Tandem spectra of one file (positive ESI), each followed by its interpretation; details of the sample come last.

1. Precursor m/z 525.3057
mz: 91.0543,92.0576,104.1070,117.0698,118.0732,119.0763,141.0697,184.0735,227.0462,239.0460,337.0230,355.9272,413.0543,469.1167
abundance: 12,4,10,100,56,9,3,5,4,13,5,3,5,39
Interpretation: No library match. Formula: undetermined. By mass alone: 117.0698 C9H9+, 104.1070 C5H14NO+, 91.0543 C7H7+. Elutes at 1635 s.

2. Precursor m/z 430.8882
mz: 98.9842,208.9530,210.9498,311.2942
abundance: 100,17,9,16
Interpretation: Reads as inorganic or metal-containing ion. Estimated probability 0.80. Elutes at 1711 s.

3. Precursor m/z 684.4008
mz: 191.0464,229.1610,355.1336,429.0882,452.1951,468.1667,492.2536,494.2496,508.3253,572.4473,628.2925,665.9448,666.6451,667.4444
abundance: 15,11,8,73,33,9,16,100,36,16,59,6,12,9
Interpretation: Reads as siloxane background ion. This scan alone may not settle the call. Estimated probability 0.93. Elutes at 1688 s.

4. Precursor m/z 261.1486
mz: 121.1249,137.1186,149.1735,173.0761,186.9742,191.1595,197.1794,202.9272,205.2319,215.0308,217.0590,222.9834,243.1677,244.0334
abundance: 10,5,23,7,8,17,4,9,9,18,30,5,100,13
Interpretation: Tentative composition C16H21O3+. This ion alone may not settle the call. Some main peaks are unassigned, so the spectrum may be mixed. Elutes at 1735 s.

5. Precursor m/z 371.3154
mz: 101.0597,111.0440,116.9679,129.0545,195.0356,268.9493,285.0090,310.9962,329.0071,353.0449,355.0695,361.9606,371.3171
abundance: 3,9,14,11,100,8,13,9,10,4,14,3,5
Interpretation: Composition C22H43O4+; not identified further. This scan alone may not settle the call. Some main peaks are unassigned, so the spectrum may be mixed. Elutes at 1729 s.

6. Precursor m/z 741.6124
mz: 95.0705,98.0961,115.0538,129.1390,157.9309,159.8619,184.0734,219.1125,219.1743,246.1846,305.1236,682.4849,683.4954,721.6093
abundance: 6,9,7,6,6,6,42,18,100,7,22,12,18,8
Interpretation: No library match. Formula: undetermined. By mass alone: 129.1390 C7H17N2+, 115.0538 C9H7+, 98.0961 C6H12N+. Elutes at 1718 s.

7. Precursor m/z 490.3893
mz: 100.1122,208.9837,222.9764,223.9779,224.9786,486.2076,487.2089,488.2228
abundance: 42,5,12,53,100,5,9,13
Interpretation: Tentative composition C30H52NO4+. This scan alone may not settle the call. Some main peaks are unassigned, so the spectrum may be mixed. Elutes at 1790 s.

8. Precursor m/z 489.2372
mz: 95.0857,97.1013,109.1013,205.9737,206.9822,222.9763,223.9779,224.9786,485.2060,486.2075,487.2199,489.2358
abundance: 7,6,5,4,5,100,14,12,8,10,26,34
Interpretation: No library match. Ranked ion formulas (unconfirmed): C20H43O9P2+, score 0.09. By mass alone: 97.1013 C7H13+, 95.0857 C7H11+. Elutes at 1802 s.

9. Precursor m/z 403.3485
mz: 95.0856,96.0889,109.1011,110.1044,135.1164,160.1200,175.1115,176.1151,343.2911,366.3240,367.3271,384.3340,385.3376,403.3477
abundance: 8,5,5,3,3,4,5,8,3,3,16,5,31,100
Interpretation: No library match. Formula: undetermined. Mass differences fit H2O to 385.3376, 2 H2O to 367.3271. By mass alone: 135.1164 C10H15+, 109.1011 C8H13+, 95.0856 C7H11+. Elutes at 1743 s.

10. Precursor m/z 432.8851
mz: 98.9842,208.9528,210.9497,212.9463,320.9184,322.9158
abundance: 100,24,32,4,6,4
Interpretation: Reads as inorganic or metal-containing ion. Estimated probability 0.80. Elutes at 1735 s.

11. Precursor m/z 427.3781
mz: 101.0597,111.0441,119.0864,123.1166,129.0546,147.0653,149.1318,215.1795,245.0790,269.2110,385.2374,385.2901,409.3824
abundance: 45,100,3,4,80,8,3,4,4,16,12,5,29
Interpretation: Ion C26H51O4+, likely [M+H]+ of C26H50O4; structure open. Class: Fatty Acyls. Estimated probability 0.97. Elutes at 1738 s.
Possible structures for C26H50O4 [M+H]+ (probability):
- bis(8-methylnonyl) hexanedioate, CC(C)CCCCCCCOC(=O)CCCCC(=O)OCCCCCCCC(C)C, p=0.21
- didecyl hexanedioate, CCCCCCCCCCOC(=O)CCCCC(=O)OCCCCCCCCCC, p=0.08
- bis(5-methyl-2-propan-2-ylhexyl) hexanedioate, CC(C)CCC(COC(=O)CCCCC(=O)OCC(CCC(C)C)C(C)C)C(C)C, p=0.03
- other, p=0.68
Fragment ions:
- 101.0597: C5H9O2+
- 111.0441: C6H7O2+
- 123.1166: C9H15+
- 129.0546: C6H9O3+
- 147.0653: C6H11O4+
- 269.2110: C16H29O3+

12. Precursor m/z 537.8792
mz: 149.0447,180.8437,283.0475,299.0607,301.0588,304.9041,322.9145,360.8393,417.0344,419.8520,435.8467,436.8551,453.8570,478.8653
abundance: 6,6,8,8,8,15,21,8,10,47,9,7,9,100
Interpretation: Reads as inorganic or metal-containing ion. Estimated probability 0.80. Elutes at 1712 s.

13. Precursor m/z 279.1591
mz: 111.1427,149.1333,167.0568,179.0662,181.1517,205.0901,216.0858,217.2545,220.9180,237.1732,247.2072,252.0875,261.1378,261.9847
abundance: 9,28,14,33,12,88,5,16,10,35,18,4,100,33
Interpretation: Tentative composition C16H23O4+. Elutes at 1729 s.

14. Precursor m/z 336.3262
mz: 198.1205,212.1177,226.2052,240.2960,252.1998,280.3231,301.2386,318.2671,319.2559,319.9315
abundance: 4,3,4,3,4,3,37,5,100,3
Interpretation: Composition C22H42NO+; not identified further. This scan alone may not settle the call. Some main peaks are unassigned, so the spectrum may be mixed. Elutes at 1760 s.

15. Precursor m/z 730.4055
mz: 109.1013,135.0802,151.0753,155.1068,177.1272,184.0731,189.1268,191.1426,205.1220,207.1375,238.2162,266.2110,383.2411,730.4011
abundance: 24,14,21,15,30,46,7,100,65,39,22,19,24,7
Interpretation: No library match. Formula: undetermined. By mass alone: 155.1068 C9H15O2+, 109.1013 C8H13+. Elutes at 1678 s.

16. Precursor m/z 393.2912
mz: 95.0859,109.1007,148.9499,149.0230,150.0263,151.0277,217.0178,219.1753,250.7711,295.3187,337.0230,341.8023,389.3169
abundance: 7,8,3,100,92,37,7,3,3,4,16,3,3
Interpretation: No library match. Formula: undetermined. By mass alone: 109.1007 C8H13+, 95.0859 C7H11+. Elutes at 1786 s.

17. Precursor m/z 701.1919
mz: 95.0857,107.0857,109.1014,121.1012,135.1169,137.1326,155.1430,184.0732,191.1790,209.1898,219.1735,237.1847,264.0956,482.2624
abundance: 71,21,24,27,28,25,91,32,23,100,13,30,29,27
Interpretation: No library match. Formula: undetermined. By mass alone: 155.1430 C10H19O+, 137.1326 C10H17+, 135.1169 C10H15+, 121.1012 C9H13+, 109.1014 C8H13+, 107.0857 C8H11+, 95.0857 C7H11+. Elutes at 1768 s.

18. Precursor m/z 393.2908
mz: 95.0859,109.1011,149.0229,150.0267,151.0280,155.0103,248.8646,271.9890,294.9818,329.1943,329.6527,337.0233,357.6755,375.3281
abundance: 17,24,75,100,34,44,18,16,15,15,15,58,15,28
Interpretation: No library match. Formula: undetermined. By mass alone: 109.1011 C8H13+, 95.0859 C7H11+. Elutes at 1725 s.

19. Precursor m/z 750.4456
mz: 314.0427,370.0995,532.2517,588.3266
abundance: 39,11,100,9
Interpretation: Ion C44H61N3NaO6+, likely [M+Na]+ of C44H61N3O6; structure open. This scan alone may not settle the call. Estimated probability 0.80. Elutes at 1746 s.
Possible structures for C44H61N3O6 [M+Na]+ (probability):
- CC(C)(C)c1cc(Cn2c(=O)n(Cc3cc(C(C)(C)C)c(O)c(C(C)(C)C)c3)c(=O)n(Cc3cc(C(C)(C)C)c(O)c(C(C)(C)C)c3)c2=O)ccc1O, p=0.17
- other, p=0.83
Fragment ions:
- 314.0427: C17H9NNaO4+
- 370.0995: C16H17N3NaO6+
- 532.2517: C29H37N2NaO6+•
- 588.3266: C34H47NNaO6+

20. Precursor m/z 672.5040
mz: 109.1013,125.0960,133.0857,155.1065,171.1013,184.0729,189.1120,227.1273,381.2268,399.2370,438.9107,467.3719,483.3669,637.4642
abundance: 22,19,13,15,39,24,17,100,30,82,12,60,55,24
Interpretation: Tentative composition C37H70NO9+. Elutes at 1709 s.
Fragment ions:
- 109.1013: C8H13+
- 125.0960: C8H13O+
- 155.1065: C9H15O2+
- 171.1013: C9H15O3+
- 184.0729: C9H12O4+•
- 189.1120: C9H17O4+
- 227.1273: C12H19O4+
- 399.2370: C21H35O7+
- 467.3719: C28H51O5+
- 483.3669: C28H51O6+
- 637.4642: C37H65O8+

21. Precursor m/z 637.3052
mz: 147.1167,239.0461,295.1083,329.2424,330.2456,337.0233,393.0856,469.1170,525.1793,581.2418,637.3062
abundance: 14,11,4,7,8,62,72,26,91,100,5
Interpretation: Tentative composition C33H51O8P2+. Estimated probability 0.58. Elutes at 1775 s.
Possible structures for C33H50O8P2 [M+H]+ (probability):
- CC(C)(C)c1ccc(OP2(=O)OCC3(CO2)COP(=O)(Oc2ccc(C(C)(C)C)cc2C(C)(C)C)OC3)c(C(C)(C)C)c1, p=0.28
- other, p=0.72
Fragment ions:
- 147.1167: C11H15+
- 239.0461: C11H12O4P+
- 337.0233: C11H15O8P2+
- 393.0856: C15H23O8P2+
- 469.1170: C21H27O8P2+
- 525.1793: C25H35O8P2+
- 581.2418: C29H43O8P2+
- 637.3062: C33H51O8P2+ precursor

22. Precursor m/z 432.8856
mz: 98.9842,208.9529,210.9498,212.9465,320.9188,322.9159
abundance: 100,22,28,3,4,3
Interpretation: Reads as inorganic or metal-containing ion. Estimated probability 0.80. Elutes at 1671 s.

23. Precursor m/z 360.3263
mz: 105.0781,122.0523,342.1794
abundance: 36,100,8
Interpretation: Composition C24H42NO+; not identified further. This scan alone may not settle the call. Elutes at 1758 s.

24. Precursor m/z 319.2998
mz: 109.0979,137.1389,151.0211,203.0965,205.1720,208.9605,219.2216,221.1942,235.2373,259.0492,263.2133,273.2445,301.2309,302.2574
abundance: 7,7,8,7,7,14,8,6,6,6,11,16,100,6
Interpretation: Composition C22H39O+; not identified further. This scan alone may not settle the call. Some main peaks are unassigned, so the spectrum may be mixed. Elutes at 1764 s.

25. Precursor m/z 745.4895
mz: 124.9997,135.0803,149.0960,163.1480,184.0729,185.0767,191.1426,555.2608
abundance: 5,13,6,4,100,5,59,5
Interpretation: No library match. Ranked ion formulas (unconfirmed): C35H75N2O10P2+, score 0.38. By mass alone: 149.0960 C10H13O+, 135.0803 C9H11O+. Elutes at 1648 s.

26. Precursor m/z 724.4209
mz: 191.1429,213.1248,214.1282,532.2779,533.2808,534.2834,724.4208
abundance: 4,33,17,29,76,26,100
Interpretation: Tentative composition C42H57N3NaO6+. The selected precursor is its M+2 isotope peak. Estimated probability 0.61. Elutes at 1651 s.

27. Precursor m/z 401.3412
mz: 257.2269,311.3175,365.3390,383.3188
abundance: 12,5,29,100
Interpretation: Tentative composition C27H45O2+. Some main peaks are unassigned, so the spectrum may be mixed. Elutes at 1724 s.

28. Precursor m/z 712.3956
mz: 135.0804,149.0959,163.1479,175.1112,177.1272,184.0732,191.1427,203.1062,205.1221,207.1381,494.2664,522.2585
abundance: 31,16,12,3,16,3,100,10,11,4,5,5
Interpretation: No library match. Formula: undetermined. By mass alone: 163.1479 C12H19+, 135.0804 C9H11O+. Elutes at 1679 s.

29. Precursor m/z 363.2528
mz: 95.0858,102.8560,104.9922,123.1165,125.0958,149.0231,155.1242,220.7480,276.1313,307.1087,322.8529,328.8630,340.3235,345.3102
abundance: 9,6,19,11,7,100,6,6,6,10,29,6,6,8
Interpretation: [M+H]+ of C22H34O4; a weak lead is Diheptyl phthalate, CCCCCCCOC(=O)c1ccccc1C(=O)OCCCCCCC or something close to it. Class: Benzene and substituted derivatives. Estimated probability 0.55. Elutes at 1727 s.
Possible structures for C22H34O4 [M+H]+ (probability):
- Diheptyl phthalate, CCCCCCCOC(=O)c1ccccc1C(=O)OCCCCCCC, p=0.10
- Diisoheptyl phthalate, CC(C)CCCCOC(=O)c1ccccc1C(=O)OCCCCC(C)C, p=0.07
- 2-tetradecoxycarbonylbenzoic acid, CCCCCCCCCCCCCCOC(=O)c1ccccc1C(=O)O, p=0.04
- diheptan-3-yl benzene-1,2-dicarboxylate, CCCCC(CC)OC(=O)c1ccccc1C(=O)OC(CC)CCCC, p=0.03
- 2-(12-methyltridecoxycarbonyl)benzoic acid, CC(C)CCCCCCCCCCCOC(=O)c1ccccc1C(=O)O, p=0.03
- other, p=0.73
Fragment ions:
- 95.0858: C7H11+
- 123.1165: C9H15+
- 125.0958: C8H13O+
- 149.0231: C8H5O3+

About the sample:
Organism or sample type: Homo sapiens
Mass spectrometer: LTQ Orbitrap Velos
Sample: strain: Calu-3; extract: MPLEx chloroform/methanol, organic phase (lipids); material: cultured lung cells, lipid extract; time: 48 h; method: lipidomics LC-MS/MS, positive mode, C18 column, LTQ Orbitrap Velos; treatment: mock infection
Study: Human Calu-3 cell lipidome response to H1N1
Keywords: omics, lipidomics, H7N9
Repository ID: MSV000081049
